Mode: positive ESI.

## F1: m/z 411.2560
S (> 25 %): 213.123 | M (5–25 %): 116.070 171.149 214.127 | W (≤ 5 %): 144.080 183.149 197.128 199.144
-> Likely CC(C)C(N)C(=O)NC(C(=O)N1CCCC1C(=O)N1CCCC1C(=O)O)C(C)C or a close isomer (C20H34N4O5, [M+H]+). Likely class: Polypeptides. Confidence 0.78. It comes off at 2.6 min.
Peaks: m/z 116.070 C5H10NO2+; m/z 171.149 C9H19N2O+; m/z 213.123 C10H17N2O3+
Chance of each structure for C20H34N4O5 [M+H]+: 78% CC(C)C(N)C(=O)NC(C(=O)N1CCCC1C(=O)N1CCCC1C(=O)O)C(C)C; 22% not listed

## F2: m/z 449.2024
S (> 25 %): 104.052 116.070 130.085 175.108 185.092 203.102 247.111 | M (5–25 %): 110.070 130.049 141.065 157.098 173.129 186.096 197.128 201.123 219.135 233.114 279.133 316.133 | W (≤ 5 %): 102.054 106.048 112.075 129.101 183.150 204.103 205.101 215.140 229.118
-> [M+H]+ of C18H32N4O7S; a weak lead is CSCCC(NC(=O)C(NC(=O)C(N)C(C)O)C(C)O)C(=O)N1CCCC1C(=O)O or something close to it. Likely class: Carboxylic acids and derivatives. Confidence 0.56. It comes off at 2.8 min.
Peaks: m/z 104.052 C4H10NS+; m/z 106.048 C3H8NO3+; m/z 110.070 C5H8N3+; m/z 112.075 C6H10NO+; m/z 116.070 C5H10NO2+; m/z 130.049 C5H8NO3+; m/z 130.085 C6H12NO2+; m/z 141.065 C6H9N2O2+; m/z 157.098 C7H13N2O2+; m/z 173.129 C8H17N2O2+; m/z 175.108 C7H15N2O3+; m/z 185.092 C8H13N2O3+; m/z 197.128 C10H17N2O2+; m/z 201.123 C9H17N2O3+; m/z 203.102 C8H15N2O4+; m/z 229.118 C10H17N2O4+; m/z 316.133 C13H22N3O4S+
Chance of each structure for C18H32N4O7S [M+H]+: 56% CSCCC(NC(=O)C(NC(=O)C(N)C(C)O)C(C)O)C(=O)N1CCCC1C(=O)O; 44% not listed

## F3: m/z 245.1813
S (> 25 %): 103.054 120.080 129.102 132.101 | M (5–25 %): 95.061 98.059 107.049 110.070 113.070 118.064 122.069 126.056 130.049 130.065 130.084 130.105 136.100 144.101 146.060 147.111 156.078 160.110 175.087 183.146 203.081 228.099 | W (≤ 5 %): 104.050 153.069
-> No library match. Formula: undetermined. Fragments with one fitting formula: 147.111 C6H15N2O2+. It comes off at 2.6 min.

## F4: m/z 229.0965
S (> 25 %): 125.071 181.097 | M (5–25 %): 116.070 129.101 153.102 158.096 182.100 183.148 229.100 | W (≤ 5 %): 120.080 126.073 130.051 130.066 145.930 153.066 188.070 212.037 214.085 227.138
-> [M+H]+ of C10H16N2O2S; a weak lead is cyclo(methionylpropyl), CSCCC1NC(=O)C2CCCN2C1=O or something close to it. Confidence 0.55. It comes off at 2.8 min.
Peaks: m/z 116.070 C5H10NO2+; m/z 125.071 C6H9N2O+; m/z 153.066 C7H9N2O2+ (C3H8S lost); m/z 153.102 C8H13N2O+ (C2H4OS lost); m/z 181.097 C9H13N2O2+ (CH4S lost); m/z 229.100 C10H17N2O2S+ (precursor)
Chance of each structure for C10H16N2O2S [M+H]+: 55% cyclo(methionylpropyl), CSCCC1NC(=O)C2CCCN2C1=O; 45% not listed

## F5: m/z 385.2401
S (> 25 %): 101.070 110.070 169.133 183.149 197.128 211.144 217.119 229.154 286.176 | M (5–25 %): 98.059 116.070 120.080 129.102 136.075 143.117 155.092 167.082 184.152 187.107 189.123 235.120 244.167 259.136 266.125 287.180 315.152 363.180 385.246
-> Likely formula C18H32N4O5 ([M+H]+, ion C18H33N4O5+). Likely class: Polypeptides. Confidence 0.88. It comes off at 3.0 min.
Peaks: m/z 98.059 C5H8NO+; m/z 101.070 C4H9N2O+; m/z 110.070 C5H8N3+; m/z 116.070 C5H10NO2+; m/z 136.075 C8H10NO+; m/z 143.117 C7H15N2O+; m/z 155.092 C6H11N4O+; m/z 167.082 C8H11N2O2+; m/z 169.133 C9H17N2O+; m/z 187.107 C8H15N2O3+; m/z 189.123 C8H17N2O3+; m/z 197.128 C10H17N2O2+; m/z 211.144 C11H19N2O2+; m/z 217.119 C9H17N2O4+; m/z 244.167 C16H22NO+; m/z 259.136 C10H19N4O4+; m/z 286.176 C13H24N3O4+ (C5H9NO lost); m/z 385.246 C18H33N4O5+ (precursor)

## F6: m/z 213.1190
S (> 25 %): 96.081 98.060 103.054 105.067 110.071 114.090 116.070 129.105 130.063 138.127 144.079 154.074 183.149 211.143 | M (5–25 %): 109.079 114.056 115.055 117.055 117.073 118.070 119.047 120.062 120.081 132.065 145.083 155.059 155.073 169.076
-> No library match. Formula: undetermined. Fragments with one fitting formula: 116.070 C5H10NO2+, 96.081 C6H10N+. It comes off at 2.9 min.

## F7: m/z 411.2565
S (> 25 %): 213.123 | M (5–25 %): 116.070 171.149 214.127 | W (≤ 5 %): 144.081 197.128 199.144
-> Likely CC(C)C(N)C(=O)NC(C(=O)N1CCCC1C(=O)N1CCCC1C(=O)O)C(C)C or a close isomer (C20H34N4O5, [M+H]+). Likely class: Polypeptides. Confidence 0.78. It comes off at 2.7 min.
Peaks: m/z 116.070 C5H10NO2+; m/z 171.149 C9H19N2O+; m/z 213.123 C10H17N2O3+
Chance of each structure for C20H34N4O5 [M+H]+: 78% CC(C)C(N)C(=O)NC(C(=O)N1CCCC1C(=O)N1CCCC1C(=O)O)C(C)C; 22% not listed

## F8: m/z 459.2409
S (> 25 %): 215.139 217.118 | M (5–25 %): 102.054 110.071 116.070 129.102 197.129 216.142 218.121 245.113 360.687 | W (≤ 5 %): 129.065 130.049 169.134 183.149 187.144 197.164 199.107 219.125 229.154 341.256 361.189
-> Likely formula C20H34N4O8 ([M+H]+, ion C20H35N4O8+). Likely class: Polypeptides. Confidence 0.90. It comes off at 2.7 min.
Peaks: m/z 102.054 C4H8NO2+; m/z 110.071 C5H8N3+; m/z 116.070 C5H10NO2+; m/z 197.129 C10H17N2O2+; m/z 217.118 C9H17N2O4+
Chance of each structure for C20H34N4O8 [M+H]+: 16% CCC(C)C(NC(=O)C(N)CCC(=O)O)C(=O)N1CCCC1C(=O)NC(C(=O)O)C(C)O (in silico); 4% CC(C)CC(NC(=O)C(N)CCC(=O)O)C(=O)N1CCCC1C(=O)NC(C(=O)O)C(C)O (in silico); 80% not listed

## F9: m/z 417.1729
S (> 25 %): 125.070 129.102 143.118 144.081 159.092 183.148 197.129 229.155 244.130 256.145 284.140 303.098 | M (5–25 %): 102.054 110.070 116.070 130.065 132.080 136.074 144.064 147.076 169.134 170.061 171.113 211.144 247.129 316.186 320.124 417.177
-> [M+H]+ of C20H24N4O6; a weak lead is O=C(O)CC(NC(=O)C(Cc1c[nH]c2ccccc12)NC(=O)C1CCCN1)C(=O)O or something close to it. A better scan would help confirm this. Confidence 0.51. It comes off at 2.5 min.
Peaks: m/z 102.054 C4H8NO2+; m/z 110.070 C5H8N3+; m/z 116.070 C5H10NO2+; m/z 125.070 C6H9N2O+; m/z 130.065 C9H8N+; m/z 132.080 C9H10N+; m/z 136.074 C8H10NO+; m/z 143.118 C7H15N2O+; m/z 144.064 C6H10NO3+; m/z 144.081 C10H10N+; m/z 147.076 C5H11N2O3+; m/z 159.092 C10H11N2+; m/z 169.134 C9H17N2O+; m/z 170.061 C11H8NO+; m/z 171.113 C8H15N2O2+; m/z 211.144 C11H19N2O2+; m/z 256.145 C15H18N3O+; m/z 284.140 C16H18N3O2+; m/z 303.098 C15H15N2O5+; m/z 320.124 C15H18N3O5+ (C5H7NO lost); m/z 417.177 C20H25N4O6+ (precursor)
Chance of each structure for C20H24N4O6 [M+H]+: 39% O=C(O)CC(NC(=O)C(Cc1c[nH]c2ccccc12)NC(=O)C1CCCN1)C(=O)O; 61% not listed

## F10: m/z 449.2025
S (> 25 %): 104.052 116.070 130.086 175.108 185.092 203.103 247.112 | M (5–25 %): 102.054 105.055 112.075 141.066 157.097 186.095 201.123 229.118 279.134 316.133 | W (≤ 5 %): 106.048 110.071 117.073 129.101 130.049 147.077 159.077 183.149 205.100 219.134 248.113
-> [M+H]+ of C18H32N4O7S; a weak lead is CSCCC(NC(=O)C(NC(=O)C(N)C(C)O)C(C)O)C(=O)N1CCCC1C(=O)O or something close to it. Confidence 0.58. It comes off at 3.0 min.
Peaks: m/z 102.054 C4H8NO2+; m/z 104.052 C4H10NS+; m/z 106.048 C3H8NO3+; m/z 112.075 C6H10NO+; m/z 116.070 C5H10NO2+; m/z 130.086 C6H12NO2+; m/z 141.066 C6H9N2O2+; m/z 157.097 C7H13N2O2+; m/z 175.108 C7H15N2O3+; m/z 185.092 C8H13N2O3+; m/z 201.123 C9H17N2O3+; m/z 229.118 C10H17N2O4+; m/z 316.133 C13H22N3O4S+
Chance of each structure for C18H32N4O7S [M+H]+: 58% CSCCC(NC(=O)C(NC(=O)C(N)C(C)O)C(C)O)C(=O)N1CCCC1C(=O)O; 42% not listed

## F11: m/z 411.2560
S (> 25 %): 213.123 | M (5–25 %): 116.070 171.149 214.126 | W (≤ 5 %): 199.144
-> Likely CC(C)C(N)C(=O)NC(C(=O)N1CCCC1C(=O)N1CCCC1C(=O)O)C(C)C or a close isomer (C20H34N4O5, [M+H]+). Likely class: Polypeptides. Confidence 0.78. It comes off at 2.9 min.
Peaks: m/z 116.070 C5H10NO2+; m/z 171.149 C9H19N2O+; m/z 213.123 C10H17N2O3+
Chance of each structure for C20H34N4O5 [M+H]+: 78% CC(C)C(N)C(=O)NC(C(=O)N1CCCC1C(=O)N1CCCC1C(=O)O)C(C)C; 22% not listed

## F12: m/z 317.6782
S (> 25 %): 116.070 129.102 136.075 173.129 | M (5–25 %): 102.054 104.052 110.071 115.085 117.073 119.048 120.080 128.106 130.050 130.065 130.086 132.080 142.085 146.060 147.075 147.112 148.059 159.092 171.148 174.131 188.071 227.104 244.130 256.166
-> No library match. Formula: undetermined. Fragments with one fitting formula: 116.070 C5H10NO2+, 115.085 C5H11N2O+, 102.054 C4H8NO2+. It comes off at 2.6 min.

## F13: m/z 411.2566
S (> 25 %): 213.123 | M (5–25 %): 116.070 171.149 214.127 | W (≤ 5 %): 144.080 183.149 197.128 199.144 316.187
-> Likely CC(C)C(N)C(=O)NC(C(=O)N1CCCC1C(=O)N1CCCC1C(=O)O)C(C)C or a close isomer (C20H34N4O5, [M+H]+). Likely class: Polypeptides. Confidence 0.78. It comes off at 2.6 min.
Peaks: m/z 116.070 C5H10NO2+; m/z 171.149 C9H19N2O+; m/z 213.123 C10H17N2O3+
Chance of each structure for C20H34N4O5 [M+H]+: 78% CC(C)C(N)C(=O)NC(C(=O)N1CCCC1C(=O)N1CCCC1C(=O)O)C(C)C; 22% not listed

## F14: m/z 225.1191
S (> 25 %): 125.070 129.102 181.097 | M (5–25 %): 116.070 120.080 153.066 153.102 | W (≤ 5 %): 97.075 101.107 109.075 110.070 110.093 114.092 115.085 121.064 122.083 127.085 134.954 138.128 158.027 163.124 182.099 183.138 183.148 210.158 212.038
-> Best ion formula, uncertain: C11H17N2O3+. A better scan would help confirm this. Confidence 0.75. It comes off at 2.9 min.
Peaks: m/z 116.070 C5H10NO2+; m/z 125.070 C6H9N2O+; m/z 153.066 C7H9N2O2+ (C4H8O lost); m/z 153.102 C8H13N2O+ (C3H4O2 lost); m/z 181.097 C9H13N2O2+ (C2H4O lost)

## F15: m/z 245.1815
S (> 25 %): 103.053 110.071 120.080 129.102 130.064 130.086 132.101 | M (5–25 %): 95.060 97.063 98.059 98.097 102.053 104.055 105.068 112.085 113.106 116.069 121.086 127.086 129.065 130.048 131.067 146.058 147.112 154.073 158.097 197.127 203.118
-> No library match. Candidate ion formulas, none certain: C12H25N2O3+ 0.29. Fragments with one fitting formula: 113.106 C6H13N2+, 102.053 C4H8NO2+, 98.097 C6H12N+. It comes off at 2.7 min.

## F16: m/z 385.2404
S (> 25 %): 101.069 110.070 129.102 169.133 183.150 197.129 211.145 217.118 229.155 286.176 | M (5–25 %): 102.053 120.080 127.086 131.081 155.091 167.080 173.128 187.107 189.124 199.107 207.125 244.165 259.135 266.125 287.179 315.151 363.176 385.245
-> Likely formula C18H32N4O5 ([M+H]+, ion C18H33N4O5+). Likely class: Polypeptides. Confidence 0.87. It comes off at 2.9 min.
Peaks: m/z 101.069 C4H9N2O+; m/z 102.053 C4H8NO2+; m/z 110.070 C5H8N3+; m/z 127.086 C6H11N2O+; m/z 131.081 C5H11N2O2+; m/z 155.091 C6H11N4O+; m/z 167.080 C8H11N2O2+; m/z 169.133 C9H17N2O+; m/z 173.128 C8H17N2O2+; m/z 187.107 C8H15N2O3+; m/z 189.124 C8H17N2O3+; m/z 199.107 C9H15N2O3+; m/z 217.118 C9H17N2O4+; m/z 244.165 C11H22N3O3+; m/z 286.176 C13H24N3O4+ (C5H9NO lost); m/z 385.245 C18H33N4O5+ (precursor)

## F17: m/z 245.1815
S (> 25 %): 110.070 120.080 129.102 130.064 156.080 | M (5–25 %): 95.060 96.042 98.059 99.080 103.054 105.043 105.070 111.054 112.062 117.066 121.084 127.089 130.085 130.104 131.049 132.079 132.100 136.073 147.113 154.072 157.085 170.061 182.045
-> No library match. Candidate ion formulas, none certain: C12H25N2O3+ 0.20. It comes off at 2.6 min.

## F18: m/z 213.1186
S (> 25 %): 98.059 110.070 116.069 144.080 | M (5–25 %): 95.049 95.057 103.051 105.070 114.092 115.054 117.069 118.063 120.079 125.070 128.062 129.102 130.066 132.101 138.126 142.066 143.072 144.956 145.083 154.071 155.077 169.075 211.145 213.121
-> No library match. Formula: undetermined. Fragments with one fitting formula: 116.069 C5H10NO2+. It comes off at 2.9 min.

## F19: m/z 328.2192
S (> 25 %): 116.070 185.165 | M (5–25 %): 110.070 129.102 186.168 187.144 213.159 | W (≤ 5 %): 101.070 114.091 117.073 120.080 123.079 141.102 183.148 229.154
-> [M+H]+ of C16H29N3O4; a weak lead is Ile-Val-Pro, CCC(C)C(N)C(=O)NC(C(=O)N1CCCC1C(=O)O)C(C)C or something close to it. Likely class: Carboxylic acids and derivatives. Confidence 0.52. It comes off at 2.8 min.
Peaks: m/z 101.070 C4H9N2O+; m/z 110.070 C5H8N3+; m/z 116.070 C5H10NO2+; m/z 185.165 C10H21N2O+; m/z 187.144 C9H19N2O2+; m/z 213.159 C11H21N2O2+
Chance of each structure for C16H29N3O4 [M+H]+: 11% Val-Leu-Pro, CC(C)CC(NC(=O)C(N)C(C)C)C(=O)N1CCCC1C(=O)O; 10% Val-Ile-Pro, CCC(C)C(NC(=O)C(N)C(C)C)C(=O)N1CCCC1C(=O)O; 5% Ile-Val-Pro, CCC(C)C(N)C(=O)NC(C(=O)N1CCCC1C(=O)O)C(C)C; 74% not listed

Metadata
Sample origin: Photorhabdus or Xenorhabdus
Instrument: impact
Preparation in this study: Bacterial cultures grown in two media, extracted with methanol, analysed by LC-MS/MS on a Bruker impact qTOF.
Sample metadata: material: bacterial culture extract; method: Bruker impact qTOF LC-MS/MS; extract: methanol
Title: PhotoXeno Thai screen
Keywords: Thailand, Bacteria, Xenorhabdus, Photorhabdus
